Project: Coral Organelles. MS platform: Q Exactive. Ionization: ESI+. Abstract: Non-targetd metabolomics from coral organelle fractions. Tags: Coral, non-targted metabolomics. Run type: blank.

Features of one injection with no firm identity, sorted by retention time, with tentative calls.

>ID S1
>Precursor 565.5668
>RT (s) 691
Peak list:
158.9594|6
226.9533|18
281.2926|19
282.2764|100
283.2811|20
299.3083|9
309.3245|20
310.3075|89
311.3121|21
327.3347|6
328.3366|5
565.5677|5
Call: Ion formula C36H73N2O2+; adduct and structure open. This scan alone may not settle the call.

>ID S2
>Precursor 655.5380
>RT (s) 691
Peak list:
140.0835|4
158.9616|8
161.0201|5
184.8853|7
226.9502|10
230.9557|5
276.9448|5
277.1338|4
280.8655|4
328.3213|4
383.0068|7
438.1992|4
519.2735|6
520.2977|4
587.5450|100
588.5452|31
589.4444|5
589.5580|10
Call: Reads as inorganic or metal-containing ion. (p = 0.65)

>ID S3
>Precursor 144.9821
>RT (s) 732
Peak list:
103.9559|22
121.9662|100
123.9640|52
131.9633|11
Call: Reads as inorganic or metal-containing ion. (p = 0.80)

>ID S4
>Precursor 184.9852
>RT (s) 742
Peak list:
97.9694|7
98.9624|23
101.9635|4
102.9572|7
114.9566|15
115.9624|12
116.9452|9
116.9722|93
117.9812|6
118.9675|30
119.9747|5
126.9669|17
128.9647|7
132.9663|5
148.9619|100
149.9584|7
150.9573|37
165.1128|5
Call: Reads as inorganic or metal-containing ion. (p = 0.80)

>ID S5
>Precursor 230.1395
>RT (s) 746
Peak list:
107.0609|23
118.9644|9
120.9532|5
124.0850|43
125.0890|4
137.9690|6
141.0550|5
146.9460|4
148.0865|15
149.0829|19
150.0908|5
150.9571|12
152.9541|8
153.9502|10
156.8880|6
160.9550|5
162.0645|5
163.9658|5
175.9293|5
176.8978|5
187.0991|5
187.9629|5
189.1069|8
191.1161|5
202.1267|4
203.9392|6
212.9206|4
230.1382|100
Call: No formula scored well. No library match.

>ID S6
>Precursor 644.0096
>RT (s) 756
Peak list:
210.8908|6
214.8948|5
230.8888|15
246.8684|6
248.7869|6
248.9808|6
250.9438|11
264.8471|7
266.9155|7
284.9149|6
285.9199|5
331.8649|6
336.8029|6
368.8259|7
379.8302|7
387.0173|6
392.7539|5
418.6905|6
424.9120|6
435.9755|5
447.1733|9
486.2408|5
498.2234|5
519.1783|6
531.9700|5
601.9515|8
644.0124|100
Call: Reads as inorganic or metal-containing ion. (p = 0.65)

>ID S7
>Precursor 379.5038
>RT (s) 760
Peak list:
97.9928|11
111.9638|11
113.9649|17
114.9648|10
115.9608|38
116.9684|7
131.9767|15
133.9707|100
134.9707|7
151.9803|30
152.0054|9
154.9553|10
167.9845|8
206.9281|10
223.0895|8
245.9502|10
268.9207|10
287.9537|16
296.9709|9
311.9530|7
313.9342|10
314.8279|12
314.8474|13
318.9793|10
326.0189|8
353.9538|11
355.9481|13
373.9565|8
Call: Reads as inorganic or metal-containing ion. (p = 0.65)

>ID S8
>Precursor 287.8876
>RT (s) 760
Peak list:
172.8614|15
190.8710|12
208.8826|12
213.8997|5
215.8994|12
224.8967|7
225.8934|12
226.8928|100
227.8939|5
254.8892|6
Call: Reads as inorganic or metal-containing ion. (p = 0.80)

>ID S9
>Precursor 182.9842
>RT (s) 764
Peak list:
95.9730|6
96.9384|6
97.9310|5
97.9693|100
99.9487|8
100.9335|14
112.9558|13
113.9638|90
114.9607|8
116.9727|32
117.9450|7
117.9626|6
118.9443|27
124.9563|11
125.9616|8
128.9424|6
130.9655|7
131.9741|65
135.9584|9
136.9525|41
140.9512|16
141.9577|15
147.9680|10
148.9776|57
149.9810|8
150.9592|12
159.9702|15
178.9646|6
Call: Reads as inorganic or metal-containing ion. (p = 0.80)

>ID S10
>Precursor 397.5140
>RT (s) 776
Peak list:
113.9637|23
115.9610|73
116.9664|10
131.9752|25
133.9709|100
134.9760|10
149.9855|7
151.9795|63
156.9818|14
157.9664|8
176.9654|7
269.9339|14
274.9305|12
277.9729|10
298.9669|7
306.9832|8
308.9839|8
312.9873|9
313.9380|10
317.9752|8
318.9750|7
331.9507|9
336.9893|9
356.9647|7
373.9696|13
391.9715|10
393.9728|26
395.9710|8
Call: Reads as inorganic or metal-containing ion. (p = 0.80)

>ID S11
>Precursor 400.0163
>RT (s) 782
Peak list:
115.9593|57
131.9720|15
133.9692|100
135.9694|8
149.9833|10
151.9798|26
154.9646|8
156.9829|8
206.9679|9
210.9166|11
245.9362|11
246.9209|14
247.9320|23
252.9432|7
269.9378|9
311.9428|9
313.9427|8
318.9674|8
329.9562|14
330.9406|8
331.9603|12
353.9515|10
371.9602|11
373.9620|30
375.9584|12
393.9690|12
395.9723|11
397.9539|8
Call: Reads as inorganic or metal-containing ion. (p = 0.80)
